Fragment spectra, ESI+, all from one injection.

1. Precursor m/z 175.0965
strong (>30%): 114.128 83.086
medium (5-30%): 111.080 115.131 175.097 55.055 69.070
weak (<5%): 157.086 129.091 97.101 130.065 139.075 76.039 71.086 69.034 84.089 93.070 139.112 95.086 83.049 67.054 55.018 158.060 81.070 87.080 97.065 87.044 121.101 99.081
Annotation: C8H15O4+; most likely C8H14O4 as [M+H]+. No structure assigned. Some main peaks are unassigned, so the spectrum may be mixed. Eluted at 2.0 min.

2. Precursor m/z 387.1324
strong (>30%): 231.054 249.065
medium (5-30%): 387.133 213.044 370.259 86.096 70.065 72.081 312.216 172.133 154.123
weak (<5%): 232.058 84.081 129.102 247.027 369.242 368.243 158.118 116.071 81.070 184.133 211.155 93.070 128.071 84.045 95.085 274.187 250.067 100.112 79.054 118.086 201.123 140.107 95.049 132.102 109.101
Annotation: Low-mass fragments fit 86.096 C5H12N+, 72.081 C4H10N+, 70.065 C4H8N+. No formula scored well. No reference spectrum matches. Eluted at 2.0 min.

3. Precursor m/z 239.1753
strong (>30%): 239.176 [precursor] 221.166 [C13H21N2O+]
medium (5-30%): 215.059 220.133 192.138 [C12H18NO+]
weak (<5%): 179.154 [C11H19N2+] 89.060 233.069 193.171 [C12H21N2+] 216.063 93.070 [C7H9+] 95.086 [C7H11+] 79.054 [C6H7+] 67.055 [C5H7+] 70.065 [C4H8N+] 222.186 222.150 [C13H20NO2+] 81.070 [C6H9+] 221.135 81.034 [C5H5O+] 119.086 [C9H11+] 105.070 [C8H9+] 133.101 [C10H13+] 222.113 68.050 [C4H6N+] 69.070 [C5H9+] 109.101 [C8H13+] 55.055 [C4H7+] 107.085 [C8H11+] 124.076 [C7H10NO+] 137.096 [C9H13O+] 152.107 [C9H14NO+] 179.106 [C11H15O2+] 222.168 133.086 91.054 [C7H7+]
Annotation: Tentative composition C13H23N2O2+. Estimated probability 0.89. Eluted at 2.1 min.

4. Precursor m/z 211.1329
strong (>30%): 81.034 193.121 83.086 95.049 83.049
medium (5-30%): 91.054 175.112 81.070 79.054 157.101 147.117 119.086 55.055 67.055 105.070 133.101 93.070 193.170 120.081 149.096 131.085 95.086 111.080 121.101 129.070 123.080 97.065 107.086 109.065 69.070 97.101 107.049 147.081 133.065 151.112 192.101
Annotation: Precursor loses 2 H2O to 175.112, 3 H2O to 157.101, CH2O2 + H2O to 147.117. Low-mass fragments fit 147.117 C11H15+, 133.101 C10H13+, 119.086 C9H11+, 107.086 C8H11+, 105.070 C8H9+, 97.101 C7H13+, 95.086 C7H11+, 93.070 C7H9+, 91.054 C7H7+, 83.086 C6H11+, 83.049 C5H7O+, 81.070 C6H9+, 81.034 C5H5O+, 79.054 C6H7+, 69.070 C5H9+, 67.055 C5H7+, 55.055 C4H7+. Commonly read as 91.054 (benzyl or tropylium), though other structures fit. No formula scored well. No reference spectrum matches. Eluted at 2.1 min.

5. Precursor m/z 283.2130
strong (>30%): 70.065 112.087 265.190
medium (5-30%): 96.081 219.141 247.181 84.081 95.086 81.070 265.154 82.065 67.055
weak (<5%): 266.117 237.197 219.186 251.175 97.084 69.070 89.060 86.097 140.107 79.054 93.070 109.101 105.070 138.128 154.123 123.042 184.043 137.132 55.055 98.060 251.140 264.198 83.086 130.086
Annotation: Low-mass fragments fit 96.081 C6H10N+, 95.086 C7H11+, 84.081 C5H10N+, 82.065 C5H8N+, 81.070 C6H9+, 70.065 C4H8N+, 67.055 C5H7+. Commonly read as 70.065 (proline immonium), though other structures fit. No formula scored well. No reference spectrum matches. Eluted at 2.1 min.

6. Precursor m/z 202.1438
strong (>30%): 142.159 74.024 [C2H4NO2+] 156.138 [C9H18NO+] 184.133 [C10H18NO2+]
medium (5-30%): 142.123 [C8H16NO+] 159.092 86.097 [C5H12N+] 69.070 [C5H9+] 129.127 [C8H17O+] 169.133 143.073 113.096 [C7H13O+] 202.144 [precursor] 95.086 [C7H11+] 166.122 [C10H16NO+] 85.101 [C6H13+] 81.070 [C6H9+] 55.055 [C4H7+] 183.148 123.080 [C8H11O+] 67.055 [C5H7+] 107.085 [C8H11+] 93.070 [C7H9+] 83.086 [C6H11+] 160.095 152.107 [C9H14NO+] 88.039 [C3H6NO2+]
weak (<5%): 70.065 [C4H8N+] 139.112 [C9H15O+] 71.086 [C5H11+] 121.101 143.106 [C8H15O2+] 167.107 [C10H15O2+] 100.076 [C5H10NO+] 109.101 [C8H13+] 100.112 [C6H14N+]
Annotation: Tentatively 2-amino-4-oxodecanoic acid, CCCCCCC(=O)CC(N)C(=O)O (C10H19NO3, [M+H]+). Estimated probability 0.65. Eluted at 2.1 min.
Structure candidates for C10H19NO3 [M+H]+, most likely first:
2-amino-4-oxodecanoic acid, CCCCCCC(=O)CC(N)C(=O)O 0.65
not listed 0.35

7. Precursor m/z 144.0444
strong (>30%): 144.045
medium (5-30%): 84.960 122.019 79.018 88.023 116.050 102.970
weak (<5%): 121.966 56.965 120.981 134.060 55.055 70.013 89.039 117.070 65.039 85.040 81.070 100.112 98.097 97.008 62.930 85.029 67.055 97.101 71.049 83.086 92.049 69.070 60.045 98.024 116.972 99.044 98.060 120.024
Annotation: Tentative composition C9H6NO+. Eluted at 2.2 min.

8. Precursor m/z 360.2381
strong (>30%): 86.096 [C5H12N+] 201.123 360.239 [precursor]
medium (5-30%): 342.228 [C18H32NO5+] 229.118 60.045 [C2H6NO+] 183.113 132.102 [C6H14NO2+] 247.129 156.102 [C8H14NO2+] 324.217 [C18H30NO4+] 130.086 [C6H12NO2+] 202.144 [C10H20NO3+] 174.076 [C7H12NO4+] 128.071 [C6H10NO2+] 184.133 [C10H18NO2+] 332.160 172.133 [C9H18NO2+] 158.118 [C8H16NO2+] 306.205 [C18H28NO3+] 70.065 [C4H8N+] 270.207 [C15H28NO3+] 244.154 [C12H22NO4+] 88.076 [C4H10NO+] 118.086 [C5H12NO2+] 200.140
weak (<5%): 174.112 [C8H16NO3+] 100.076 [C5H10NO+] 138.091 [C8H12NO+] 214.144 [C11H20NO3+] 226.144 [C12H20NO3+] 154.123 [C9H16NO+] 88.039 [C3H6NO2+] 156.066 [C7H10NO3+] 200.092 [C9H14NO4+] 72.081 [C4H10N+]
Annotation: C18H34NO6+; most likely C18H33NO6 as [M+H]+. No structure assigned. A better scan would help confirm this. Estimated probability 0.78. Eluted at 2.0 min.

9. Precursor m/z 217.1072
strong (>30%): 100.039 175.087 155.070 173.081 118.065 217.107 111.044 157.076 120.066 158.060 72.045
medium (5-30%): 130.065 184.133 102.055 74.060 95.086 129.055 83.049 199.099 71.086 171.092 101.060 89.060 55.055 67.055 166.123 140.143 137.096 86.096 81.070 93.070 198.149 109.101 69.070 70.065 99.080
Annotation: Ion formula C10H17O5+; adduct and structure open. A better scan would help confirm this. Some main peaks are unassigned, so the spectrum may be mixed. Eluted at 2.1 min.

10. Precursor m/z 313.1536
strong (>30%): 120.081 [C8H10N+]
medium (5-30%): 295.201 141.066 [C6H9N2O2+] 70.065 [C4H8N+] 254.176 86.097 [C5H12N+] 277.190 172.133 128.071 [C6H10NO2+] 281.186 294.189 263.175 295.165 124.076 [C7H10NO+] 166.086 [C9H12NO2+]
weak (<5%): 97.076 [C5H9N2+] 86.060 [C4H8NO+] 154.123 [C9H16NO+] 84.081 [C5H10N+] 168.138 95.086 81.070 281.150 72.081 121.084 276.180 296.182 82.065 249.196 93.070 67.055 69.070 55.055 98.060 79.054 84.045
Annotation: [M+H]+ of C18H20N2O3; a weak lead is Phe-Phe, NC(Cc1ccccc1)C(=O)NC(Cc1ccccc1)C(=O)O or something close to it. Likely class: Carboxylic acids and derivatives. Estimated probability 0.58. Eluted at 2.1 min.
Structure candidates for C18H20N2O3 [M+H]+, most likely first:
Phe-Phe, NC(Cc1ccccc1)C(=O)NC(Cc1ccccc1)C(=O)O 0.58
not listed 0.42

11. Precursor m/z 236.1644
strong (>30%): 236.165 [precursor] 173.117 218.154 [C14H20NO+] 190.159 [C13H20N+]
medium (5-30%): 155.107 [C9H15O2+] 109.101 [C8H13+] 100.112 [C6H14N+] 219.151 95.086 [C7H11+] 68.050 [C4H6N+] 67.055 [C5H7+]
weak (<5%): 201.112 137.096 [C9H13O+] 191.163 174.120 119.086 [C9H11+] 105.070 93.070 133.089 69.070 81.070 183.102 124.112 79.054 132.080 156.110 71.049 107.086 91.054 84.081 55.055 170.118 106.065 121.065 86.097 83.086
Annotation: C14H22NO2+; most likely C14H21NO2 as [M+H]+. No structure assigned. A better scan would help confirm this. Estimated probability 0.78. Eluted at 2.1 min.
Structure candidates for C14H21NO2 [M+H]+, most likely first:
3-(3-methylbutylamino)-2-phenylpropanoic acid, CC(C)CCNCC(C(=O)O)c1ccccc1 0.09
3-(2-methylbutylamino)-2-phenylpropanoic acid, CCC(C)CNCC(C(=O)O)c1ccccc1 0.03
not listed 0.88

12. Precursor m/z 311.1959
strong (>30%): 311.196 [precursor]
medium (5-30%): 293.185 [C16H25N2O3+] 193.134 [C11H17N2O+] 211.144 [C11H19N2O2+] 174.055
weak (<5%): 275.175 [C16H23N2O2+] 70.064 [C4H8N+] 101.058 293.149 86.095 55.054 [C4H7+] 294.191 175.059 83.059 233.092 120.081 [C8H10N+] 165.139 [C10H17N2+] 97.075 279.170 [C15H23N2O3+] 109.076 [C6H9N2+] 84.080 223.145 [C12H19N2O2+] 98.059 122.097 [C8H12N+] 83.048 [C5H7O+] 72.080 [C4H10N+] 261.160 [C15H21N2O2+] 136.076 214.143 274.180 95.060 292.196 107.084 154.122 140.080 275.139
Annotation: C16H27N2O4+; most likely C16H26N2O4 as [M+H]+. No structure assigned. Estimated probability 0.79. Eluted at 2.0 min.

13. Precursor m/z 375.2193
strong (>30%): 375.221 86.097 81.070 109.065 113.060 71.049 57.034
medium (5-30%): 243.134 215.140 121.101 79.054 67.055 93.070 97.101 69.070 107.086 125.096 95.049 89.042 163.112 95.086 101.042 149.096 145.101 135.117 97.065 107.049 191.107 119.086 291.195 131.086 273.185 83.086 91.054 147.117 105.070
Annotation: Low-mass fragments fit 149.096 C10H13O+, 147.117 C11H15+, 145.101 C11H13+, 135.117 C10H15+, 131.086 C10H11+, 119.086 C9H11+, 107.086 C8H11+, 105.070 C8H9+, 97.101 C7H13+, 97.065 C6H9O+, 95.086 C7H11+, 93.070 C7H9+, 91.054 C7H7+, 86.097 C5H12N+, 83.086 C6H11+, 81.070 C6H9+, 79.054 C6H7+, 71.049 C4H7O+, 69.070 C5H9+, 67.055 C5H7+, 57.034 C3H5O+. Commonly read as 86.097 (leucine or isoleucine immonium), though other structures fit. No formula scored well. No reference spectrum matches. Eluted at 2.0 min.

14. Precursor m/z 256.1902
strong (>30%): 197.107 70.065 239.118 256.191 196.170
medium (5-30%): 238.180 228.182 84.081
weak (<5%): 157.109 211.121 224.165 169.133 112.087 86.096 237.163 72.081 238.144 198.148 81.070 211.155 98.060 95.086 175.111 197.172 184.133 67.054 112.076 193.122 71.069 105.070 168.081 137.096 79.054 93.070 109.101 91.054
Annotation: C14H26NO3+; most likely C14H25NO3 as [M+H]+. No structure assigned. Eluted at 2.0 min.

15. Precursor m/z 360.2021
strong (>30%): 86.096 [C5H12N+] 128.071 [C6H10NO2+] 201.123 174.076 [C7H12NO4+] 156.066 [C7H10NO3+]
medium (5-30%): 229.118 360.201 [precursor] 342.228 156.102 [C8H14NO2+] 60.045 [C2H6NO+] 247.129 183.113 132.102 [C6H14NO2+] 101.060 [C5H9O2+] 174.112 [C8H16NO3+] 69.070 [C5H9+] 141.102 124.087
weak (<5%): 314.196 [C16H28NO5+] 88.039 [C3H6NO2+] 324.217 126.091 [C7H12NO+] 100.076 [C5H10NO+] 172.133 [C9H18NO2+] 184.133 332.160 158.117 70.065 202.144 130.086 130.123 306.205 202.127 123.079 110.071 84.081
Annotation: C17H30NO7+; most likely C17H29NO7 as [M+H]+. No structure assigned. A better scan would help confirm this. Estimated probability 0.81. Eluted at 2.0 min.

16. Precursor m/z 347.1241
strong (>30%): 347.124 [precursor]
medium (5-30%): 287.102 [C15H15N2O4+] 301.118 [C16H17N2O4+] 241.097 [C14H13N2O2+] 226.086 [C14H12NO2+] 166.050 [C8H8NO3+] 182.081 [C9H12NO3+] 138.055 [C7H8NO2+] 269.092 [C15H13N2O3+] 268.096 [C16H14NO3+] 164.071 [C9H10NO2+] 286.107 [C16H16NO4+] 319.129 [C16H19N2O5+] 311.102 [C17H15N2O4+] 283.107 [C16H15N2O3+] 160.061 [C6H10NO4+] 329.113 [C17H17N2O5+] 240.102 [C15H14NO2+] 256.097 [C15H14NO3+]
weak (<5%): 267.112 [C16H15N2O2+] 198.092 [C13H12NO+] 259.107 [C14H15N2O3+] 227.081 [C13H11N2O2+] 92.049 [C6H6N+] 187.144 255.113 [C15H15N2O2+] 120.044 [C7H6NO+] 86.096 [C5H12N+] 284.089 172.133 328.175 258.113 [C15H16NO3+] 112.076 [C6H10NO+] 212.107 [C14H14NO+] 328.211 288.105
Annotation: C17H19N2O6+; most likely C17H18N2O6 as [M+H]+. No structure assigned. Estimated probability 0.80. Eluted at 1.9 min.

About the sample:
Source given for the study: environmental samples
Instrument: Q Exactive
Preparation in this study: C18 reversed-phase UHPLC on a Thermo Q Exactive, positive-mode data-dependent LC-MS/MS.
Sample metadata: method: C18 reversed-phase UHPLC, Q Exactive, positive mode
Dataset: EMP 500 Metabolomics
